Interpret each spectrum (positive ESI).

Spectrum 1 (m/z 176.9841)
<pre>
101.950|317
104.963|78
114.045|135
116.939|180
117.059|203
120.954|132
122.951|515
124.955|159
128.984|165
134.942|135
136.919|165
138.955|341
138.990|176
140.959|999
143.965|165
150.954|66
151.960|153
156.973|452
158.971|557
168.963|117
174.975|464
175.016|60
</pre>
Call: Likely inorganic or metal-containing ion. This scan alone may not settle the call. Confidence 0.73. RT 4.2 min.

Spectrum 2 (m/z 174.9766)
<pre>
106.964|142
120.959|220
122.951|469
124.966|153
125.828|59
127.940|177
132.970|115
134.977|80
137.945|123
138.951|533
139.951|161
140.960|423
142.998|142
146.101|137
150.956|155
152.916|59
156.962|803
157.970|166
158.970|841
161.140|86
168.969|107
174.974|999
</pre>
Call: Likely inorganic or metal-containing ion. Confidence 0.80. RT 1.8 min.

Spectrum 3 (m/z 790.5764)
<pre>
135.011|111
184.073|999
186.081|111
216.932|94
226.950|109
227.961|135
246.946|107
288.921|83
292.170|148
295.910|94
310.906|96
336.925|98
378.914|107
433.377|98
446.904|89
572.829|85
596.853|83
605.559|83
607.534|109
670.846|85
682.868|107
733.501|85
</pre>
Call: A weak lead: PC O-38:7, C46H80NO7P, [M+H]+. This scan alone may not settle the call. Confidence 0.54. RT 8.6 min.
Annotated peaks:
- m/z 184.073 C5H15NO4P+
- m/z 433.377 C25H54O3P+

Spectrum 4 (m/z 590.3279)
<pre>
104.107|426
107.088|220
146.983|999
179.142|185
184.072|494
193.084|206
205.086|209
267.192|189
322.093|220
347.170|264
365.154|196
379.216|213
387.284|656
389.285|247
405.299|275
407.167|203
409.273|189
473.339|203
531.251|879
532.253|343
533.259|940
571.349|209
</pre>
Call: A weak lead: LPC 22:6, C30H50NO7P, [M+Na]+. This scan alone may not settle the call. Confidence 0.52. RT 6.2 min.
Annotated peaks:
- m/z 104.107 C5H14NO+
- m/z 205.086 C12H13O3+
- m/z 267.192 C14H28NaO3+
- m/z 531.251 C27H41NaO7P+ (loss of C3H9N)
- m/z 533.259 C27H43NaO7P+ (loss of C3H7N)

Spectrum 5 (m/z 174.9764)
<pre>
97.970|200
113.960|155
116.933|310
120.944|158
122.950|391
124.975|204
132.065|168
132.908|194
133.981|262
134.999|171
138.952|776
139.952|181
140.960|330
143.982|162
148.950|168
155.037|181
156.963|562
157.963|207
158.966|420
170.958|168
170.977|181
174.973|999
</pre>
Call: Likely inorganic or metal-containing ion. This scan alone may not settle the call. Confidence 0.62. RT 3.1 min.

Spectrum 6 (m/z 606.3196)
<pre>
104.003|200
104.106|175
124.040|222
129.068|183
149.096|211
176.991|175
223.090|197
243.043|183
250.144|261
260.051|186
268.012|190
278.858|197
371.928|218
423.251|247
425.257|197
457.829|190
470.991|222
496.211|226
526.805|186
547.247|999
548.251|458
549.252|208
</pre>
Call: Best ion formula, uncertain: C30H50NNaO8P+. Another ion of the same compound would help confirm this. Confidence 0.64. RT 5.4 min.
Annotated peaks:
- m/z 104.106 C5H14NO+
- m/z 124.040 C6H6NO2+
- m/z 149.096 C10H13O+
- m/z 547.247 C27H41NaO8P+ (loss of C3H9N)

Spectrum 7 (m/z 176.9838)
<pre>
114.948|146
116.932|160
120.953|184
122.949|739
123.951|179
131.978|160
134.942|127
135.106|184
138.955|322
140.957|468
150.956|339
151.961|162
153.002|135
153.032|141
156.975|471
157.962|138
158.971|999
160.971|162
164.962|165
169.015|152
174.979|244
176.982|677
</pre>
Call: Likely inorganic or metal-containing ion. This scan alone may not settle the call. Confidence 0.78. RT 3.2 min.

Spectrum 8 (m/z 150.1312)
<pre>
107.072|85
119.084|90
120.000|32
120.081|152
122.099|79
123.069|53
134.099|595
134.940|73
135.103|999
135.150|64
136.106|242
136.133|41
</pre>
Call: Best ion formula, uncertain: C10H16N+. Confidence 0.90. RT 2.1 min.
Annotated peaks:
- m/z 120.081 C8H10N+ (loss of C2H6)

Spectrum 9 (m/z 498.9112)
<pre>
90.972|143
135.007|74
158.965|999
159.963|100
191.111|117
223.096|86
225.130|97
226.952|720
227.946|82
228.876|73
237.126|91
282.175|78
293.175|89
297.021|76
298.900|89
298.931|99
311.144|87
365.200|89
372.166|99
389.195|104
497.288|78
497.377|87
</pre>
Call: Likely inorganic or metal-containing ion. This scan alone may not settle the call. Confidence 0.78. RT 9.7 min.

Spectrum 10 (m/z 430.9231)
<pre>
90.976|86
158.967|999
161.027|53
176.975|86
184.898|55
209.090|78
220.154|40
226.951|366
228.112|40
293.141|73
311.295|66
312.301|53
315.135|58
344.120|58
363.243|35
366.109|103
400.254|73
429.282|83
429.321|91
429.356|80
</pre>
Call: Likely inorganic or metal-containing ion. Confidence 0.80. RT 9.8 min.

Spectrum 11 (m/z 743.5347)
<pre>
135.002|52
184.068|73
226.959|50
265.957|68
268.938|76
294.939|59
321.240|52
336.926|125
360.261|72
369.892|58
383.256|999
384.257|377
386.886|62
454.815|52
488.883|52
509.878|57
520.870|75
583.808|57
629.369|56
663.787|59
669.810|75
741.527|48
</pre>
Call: Best ion formula, uncertain: C40H76N2O8P+. Confidence 0.66. RT 8.2 min.
Annotated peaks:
- m/z 135.002 C2H3N2O5+

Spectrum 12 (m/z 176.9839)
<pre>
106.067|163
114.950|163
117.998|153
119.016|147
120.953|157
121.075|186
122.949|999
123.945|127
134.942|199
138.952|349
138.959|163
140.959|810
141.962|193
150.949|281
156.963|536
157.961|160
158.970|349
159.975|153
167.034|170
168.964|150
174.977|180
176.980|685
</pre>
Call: Likely inorganic or metal-containing ion. Confidence 0.80. RT 4.5 min.

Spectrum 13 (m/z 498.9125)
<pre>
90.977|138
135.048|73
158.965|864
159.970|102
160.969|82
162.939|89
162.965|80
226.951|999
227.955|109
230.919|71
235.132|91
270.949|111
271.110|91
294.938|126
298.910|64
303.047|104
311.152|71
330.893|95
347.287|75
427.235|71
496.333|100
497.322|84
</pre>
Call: Likely inorganic or metal-containing ion. Confidence 0.80. RT 10.2 min.

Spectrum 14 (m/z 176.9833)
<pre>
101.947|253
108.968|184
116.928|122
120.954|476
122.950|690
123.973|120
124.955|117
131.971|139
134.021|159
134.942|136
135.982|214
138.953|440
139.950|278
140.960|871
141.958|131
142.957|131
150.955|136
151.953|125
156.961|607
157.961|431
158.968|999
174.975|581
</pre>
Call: Likely inorganic or metal-containing ion. Confidence 0.80. RT 2.4 min.

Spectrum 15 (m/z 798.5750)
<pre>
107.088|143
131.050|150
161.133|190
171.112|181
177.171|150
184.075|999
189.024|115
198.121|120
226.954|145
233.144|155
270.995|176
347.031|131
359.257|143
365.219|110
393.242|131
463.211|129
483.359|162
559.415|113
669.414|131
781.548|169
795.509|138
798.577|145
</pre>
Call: Best ion formula, uncertain: C44H81NO9P+. This scan alone may not settle the call. Confidence 0.78. RT 8.5 min.
Annotated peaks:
- m/z 131.050 C9H7O+
- m/z 161.133 C12H17+
- m/z 359.257 C23H35O3+
- m/z 463.211 C21H36O9P+
- m/z 483.359 C28H52O4P+
- m/z 669.414 C36H62O9P+ (loss of C8H19N)

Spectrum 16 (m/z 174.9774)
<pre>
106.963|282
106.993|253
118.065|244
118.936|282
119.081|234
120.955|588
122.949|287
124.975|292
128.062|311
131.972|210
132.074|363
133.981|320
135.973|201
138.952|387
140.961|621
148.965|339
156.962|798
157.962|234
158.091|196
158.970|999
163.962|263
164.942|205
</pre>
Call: Likely inorganic or metal-containing ion. This scan alone may not settle the call. Confidence 0.76. RT 3.5 min.

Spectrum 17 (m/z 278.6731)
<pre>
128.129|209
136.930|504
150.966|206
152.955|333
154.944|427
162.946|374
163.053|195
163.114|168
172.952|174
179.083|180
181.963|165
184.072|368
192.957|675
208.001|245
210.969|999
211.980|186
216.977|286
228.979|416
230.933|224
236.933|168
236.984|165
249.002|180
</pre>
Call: Likely inorganic or metal-containing ion. This scan alone may not settle the call. Confidence 0.75. RT 6.4 min.

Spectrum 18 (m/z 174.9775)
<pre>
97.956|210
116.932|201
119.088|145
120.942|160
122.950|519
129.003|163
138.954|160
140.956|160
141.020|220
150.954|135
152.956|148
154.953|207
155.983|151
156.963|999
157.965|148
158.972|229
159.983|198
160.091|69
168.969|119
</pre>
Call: Likely inorganic or metal-containing ion. This scan alone may not settle the call. Confidence 0.77. RT 4.2 min.

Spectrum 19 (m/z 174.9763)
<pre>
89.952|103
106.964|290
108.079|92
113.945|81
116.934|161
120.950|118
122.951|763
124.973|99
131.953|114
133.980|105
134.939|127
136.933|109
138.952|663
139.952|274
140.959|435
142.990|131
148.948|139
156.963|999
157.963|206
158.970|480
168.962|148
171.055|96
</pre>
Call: Likely inorganic or metal-containing ion. Confidence 0.80. RT 2.3 min.

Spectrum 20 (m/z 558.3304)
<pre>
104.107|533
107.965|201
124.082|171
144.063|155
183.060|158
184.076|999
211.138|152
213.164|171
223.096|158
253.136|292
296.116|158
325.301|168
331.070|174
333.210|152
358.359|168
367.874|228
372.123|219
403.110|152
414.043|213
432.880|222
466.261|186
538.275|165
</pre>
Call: Likely CCCCCCCCCCCCCCCC(=O)Nc1cc([N+](=O)[O-])ccc1OP(=O)(O)OCC[N+](C)(C)C or a close isomer (C27H49N3O7P, [M]+). Confidence 0.73. RT 5.2 min.
Possible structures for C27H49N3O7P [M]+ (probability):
- CCCCCCCCCCCCCCCC(=O)Nc1cc([N+](=O)[O-])ccc1OP(=O)(O)OCC[N+](C)(C)C: 0.73
- not listed: 0.27
Annotated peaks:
- m/z 104.107 C5H14NO+
- m/z 184.076 C12H10NO+
- m/z 213.164 C16H21+
- m/z 223.096 C12H15O4+
- m/z 331.070 C12H16N2O7P+
- m/z 372.123 C16H23NO7P+ (loss of C11H26N2)

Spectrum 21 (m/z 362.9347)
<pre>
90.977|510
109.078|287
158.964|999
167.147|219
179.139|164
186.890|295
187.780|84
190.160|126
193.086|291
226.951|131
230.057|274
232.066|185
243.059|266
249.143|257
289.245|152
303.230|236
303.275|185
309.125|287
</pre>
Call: Likely inorganic or metal-containing ion. This scan alone may not settle the call. Confidence 0.72. RT 9.7 min.

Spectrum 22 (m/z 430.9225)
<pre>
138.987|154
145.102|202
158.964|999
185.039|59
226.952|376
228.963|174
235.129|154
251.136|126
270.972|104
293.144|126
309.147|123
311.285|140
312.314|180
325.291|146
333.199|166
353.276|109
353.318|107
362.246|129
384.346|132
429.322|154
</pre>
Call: Likely inorganic or metal-containing ion. This scan alone may not settle the call. Confidence 0.74. RT 9.1 min.

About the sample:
Organism or sample type: Acropora yongei
Mass spectrometer: maXis
Material: coral tissue extract
Extract: 70% methanol
Method: C18 UPLC, positive ESI, maXis Q-TOF
Dataset: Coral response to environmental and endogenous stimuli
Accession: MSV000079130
